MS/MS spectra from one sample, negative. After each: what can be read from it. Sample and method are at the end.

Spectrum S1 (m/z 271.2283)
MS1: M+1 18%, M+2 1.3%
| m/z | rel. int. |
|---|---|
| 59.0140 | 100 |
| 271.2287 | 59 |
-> The ion is C16H31O3-. Likely class: Fatty Acyls. A better scan would help confirm this. RT = 855 s CE 40.
Annotated peaks: m/z 271.2287 precursor; m/z 59.0140 C2H3O2-

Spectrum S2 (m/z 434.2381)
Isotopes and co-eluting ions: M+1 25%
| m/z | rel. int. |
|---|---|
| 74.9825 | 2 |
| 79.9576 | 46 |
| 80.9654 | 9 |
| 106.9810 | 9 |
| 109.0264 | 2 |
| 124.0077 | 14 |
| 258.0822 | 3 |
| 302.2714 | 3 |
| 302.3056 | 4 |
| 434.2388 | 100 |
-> A weak lead: FA 22:6 amide of taurine, C24H37NO4S, [M-H]-. RT = 856 s CE 40.
Annotated peaks: m/z 434.2388 precursor; m/z 258.0822 C11H16NO4S-; m/z 124.0077 C2H6NO3S-; m/z 106.9810 C2H3O3S-; m/z 80.9654 HO3S-

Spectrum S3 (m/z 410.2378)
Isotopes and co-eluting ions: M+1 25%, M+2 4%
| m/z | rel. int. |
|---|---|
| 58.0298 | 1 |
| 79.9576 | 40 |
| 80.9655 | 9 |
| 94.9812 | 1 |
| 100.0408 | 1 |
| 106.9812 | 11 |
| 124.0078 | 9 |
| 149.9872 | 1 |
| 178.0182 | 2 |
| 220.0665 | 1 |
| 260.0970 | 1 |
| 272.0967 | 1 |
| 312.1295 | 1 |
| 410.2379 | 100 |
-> A weak lead: FA 20:4 amide of taurine, C22H37NO4S, [M-H]-. RT = 857 s CE 40.
Annotated peaks: m/z 410.2379 precursor; m/z 124.0078 C2H6NO3S-; m/z 106.9812 C2H3O3S-; m/z 80.9655 HO3S-

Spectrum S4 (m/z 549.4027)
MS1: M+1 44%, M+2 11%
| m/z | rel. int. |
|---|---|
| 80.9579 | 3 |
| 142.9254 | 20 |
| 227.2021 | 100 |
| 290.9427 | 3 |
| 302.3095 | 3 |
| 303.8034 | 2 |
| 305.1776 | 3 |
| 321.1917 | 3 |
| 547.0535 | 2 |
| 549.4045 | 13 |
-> Candidate ion formulas, none certain: C29H57O9- 0.58. RT = 857 s CE 40.

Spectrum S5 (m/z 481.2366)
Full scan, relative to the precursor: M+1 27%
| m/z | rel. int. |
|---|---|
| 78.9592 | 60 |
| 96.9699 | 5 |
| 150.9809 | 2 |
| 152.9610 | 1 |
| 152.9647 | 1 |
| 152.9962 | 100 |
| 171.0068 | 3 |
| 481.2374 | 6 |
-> C25H38O7P-; most likely C25H39O7P as [M-H]-. No structure assigned. Likely class: Glycerophospholipids. RT = 857 s CE 40.
Annotated peaks: m/z 481.2374 precursor; m/z 152.9962 C3H6O5P-; m/z 96.9699 H2O4P-; m/z 78.9592 O3P-

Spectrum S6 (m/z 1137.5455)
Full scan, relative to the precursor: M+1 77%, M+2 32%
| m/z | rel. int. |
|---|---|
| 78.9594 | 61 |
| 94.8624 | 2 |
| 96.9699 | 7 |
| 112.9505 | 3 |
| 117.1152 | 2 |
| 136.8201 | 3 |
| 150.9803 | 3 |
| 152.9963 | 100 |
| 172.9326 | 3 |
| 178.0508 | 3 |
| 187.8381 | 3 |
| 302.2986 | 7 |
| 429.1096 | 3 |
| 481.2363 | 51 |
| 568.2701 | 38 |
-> Ion formula probably C56H87N2O18P2-. Likely class: Glycerophospholipids. RT = 857 s CE 40.
Annotated peaks: m/z 152.9963 C3H6O5P-; m/z 96.9699 H2O4P-; m/z 78.9594 O3P-

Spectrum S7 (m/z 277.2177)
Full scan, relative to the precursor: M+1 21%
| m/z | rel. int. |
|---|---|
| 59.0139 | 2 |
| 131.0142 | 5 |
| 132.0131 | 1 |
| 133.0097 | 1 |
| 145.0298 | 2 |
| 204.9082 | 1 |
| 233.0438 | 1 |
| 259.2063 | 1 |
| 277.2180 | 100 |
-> Ion formula probably C18H29O2-. RT = 858 s CE 40.

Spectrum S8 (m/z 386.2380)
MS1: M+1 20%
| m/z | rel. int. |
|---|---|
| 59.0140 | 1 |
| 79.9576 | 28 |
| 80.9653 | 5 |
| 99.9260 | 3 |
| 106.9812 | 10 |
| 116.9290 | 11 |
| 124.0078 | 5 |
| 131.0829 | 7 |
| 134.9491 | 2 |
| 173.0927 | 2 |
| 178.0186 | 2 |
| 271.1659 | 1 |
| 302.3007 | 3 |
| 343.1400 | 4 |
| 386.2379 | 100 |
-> A weak lead: FA 18:2 amide of taurine, C20H37NO4S, [M-H]-. RT = 858 s CE 40.
Annotated peaks: m/z 386.2379 precursor; m/z 178.0186 C5H8NO4S-; m/z 124.0078 C2H6NO3S-; m/z 106.9812 C2H3O3S-; m/z 80.9653 HO3S-; m/z 59.0140 C2H3O2-

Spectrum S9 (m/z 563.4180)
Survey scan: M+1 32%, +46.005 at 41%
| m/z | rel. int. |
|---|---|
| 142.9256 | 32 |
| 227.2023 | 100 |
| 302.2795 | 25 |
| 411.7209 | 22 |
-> Ion formula probably C30H59O9-. RT = 859 s CE 40.
Annotated peaks: m/z 227.2023 C14H27O2-
Chance of each structure for C30H62O10 [M-H-H2O]-: Polidocanol, CCCCCCCCCCCCOCCOCCOCCOCCOCCOCCOCCOCCOCCO (0.11); none of these (0.89)

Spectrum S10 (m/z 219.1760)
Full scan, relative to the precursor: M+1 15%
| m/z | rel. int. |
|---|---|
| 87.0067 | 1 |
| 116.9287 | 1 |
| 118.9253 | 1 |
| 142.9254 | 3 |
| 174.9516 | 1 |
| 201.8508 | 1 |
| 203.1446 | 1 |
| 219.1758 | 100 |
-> The ion is C15H23O-. RT = 859 s CE 40.

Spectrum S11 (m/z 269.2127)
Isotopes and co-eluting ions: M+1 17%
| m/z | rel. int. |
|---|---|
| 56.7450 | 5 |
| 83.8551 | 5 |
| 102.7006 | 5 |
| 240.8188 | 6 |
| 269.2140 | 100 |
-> Ion formula probably C16H29O3-. A better scan would help confirm this. RT = 860 s CE 40.

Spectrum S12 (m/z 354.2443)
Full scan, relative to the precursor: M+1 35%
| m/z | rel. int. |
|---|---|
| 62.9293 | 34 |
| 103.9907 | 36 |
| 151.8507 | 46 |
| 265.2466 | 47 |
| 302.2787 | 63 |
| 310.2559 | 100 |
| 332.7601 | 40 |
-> Ion formula probably C23H32NO2-. A better scan would help confirm this. Some main peaks are unassigned, so the spectrum may be mixed. RT = 861 s CE 40.

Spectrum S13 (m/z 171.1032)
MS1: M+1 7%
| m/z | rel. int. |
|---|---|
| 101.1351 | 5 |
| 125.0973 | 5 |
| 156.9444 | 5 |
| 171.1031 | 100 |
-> The ion is C9H15O3-. RT = 861 s CE 40.

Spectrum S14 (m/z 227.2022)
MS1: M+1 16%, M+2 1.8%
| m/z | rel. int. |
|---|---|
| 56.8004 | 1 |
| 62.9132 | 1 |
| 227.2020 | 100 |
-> Ion formula probably C14H27O2-. A better scan would help confirm this. RT = 863 s CE 40.

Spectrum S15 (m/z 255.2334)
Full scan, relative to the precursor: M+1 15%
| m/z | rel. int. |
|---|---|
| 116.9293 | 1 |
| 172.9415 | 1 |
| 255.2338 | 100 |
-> Ion formula probably C16H31O2-. A better scan would help confirm this. RT = 863 s CE 40.

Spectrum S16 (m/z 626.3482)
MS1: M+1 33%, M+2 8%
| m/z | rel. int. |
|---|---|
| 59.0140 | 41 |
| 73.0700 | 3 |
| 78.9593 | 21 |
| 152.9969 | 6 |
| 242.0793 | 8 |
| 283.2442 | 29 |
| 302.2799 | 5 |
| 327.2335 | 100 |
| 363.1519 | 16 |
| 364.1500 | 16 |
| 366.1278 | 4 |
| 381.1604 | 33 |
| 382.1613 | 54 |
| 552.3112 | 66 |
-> A weak lead: LPC 22:6, C30H50NO7P, [M+CH3COO]-. RT = 863 s CE 40.
Annotated peaks: m/z 552.3112 C29H47NO7P- (loss of C3H6O2); m/z 327.2335 C22H31O2-; m/z 283.2442 C21H31-; m/z 152.9969 C3H6O5P-; m/z 78.9593 O3P-; m/z 59.0140 C2H3O2-

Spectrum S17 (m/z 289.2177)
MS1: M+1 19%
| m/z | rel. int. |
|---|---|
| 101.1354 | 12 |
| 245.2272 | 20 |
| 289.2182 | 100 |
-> The ion is C19H29O2-. A better scan would help confirm this. RT = 863 s CE 40.

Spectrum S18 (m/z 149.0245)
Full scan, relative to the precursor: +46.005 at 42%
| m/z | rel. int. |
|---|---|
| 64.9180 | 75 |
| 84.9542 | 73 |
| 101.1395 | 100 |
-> Ion formula probably C8H5O3-. A better scan would help confirm this. Some main peaks are unassigned, so the spectrum may be mixed. RT = 864 s CE 40.

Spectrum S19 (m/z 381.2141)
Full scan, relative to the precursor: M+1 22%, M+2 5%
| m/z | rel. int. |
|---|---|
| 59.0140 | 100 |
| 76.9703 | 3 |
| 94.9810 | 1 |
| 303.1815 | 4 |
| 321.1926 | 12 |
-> Ion formula probably C17H33O9-. A better scan would help confirm this. RT = 864 s CE 40.
Annotated peaks: m/z 321.1926 C15H29O7- (loss of C2H4O2); m/z 59.0140 C2H3O2-

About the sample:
Species: Mus musculus
Instrument: Thermo Q Exactive HF hybrid Orbitrap
Genotype: wild type
Strain: C57 (wild-type control for Shank3b)
Material: anterior cingulate cortex
Sample metadata: sample source: Anterior Cingulate Cortex
Data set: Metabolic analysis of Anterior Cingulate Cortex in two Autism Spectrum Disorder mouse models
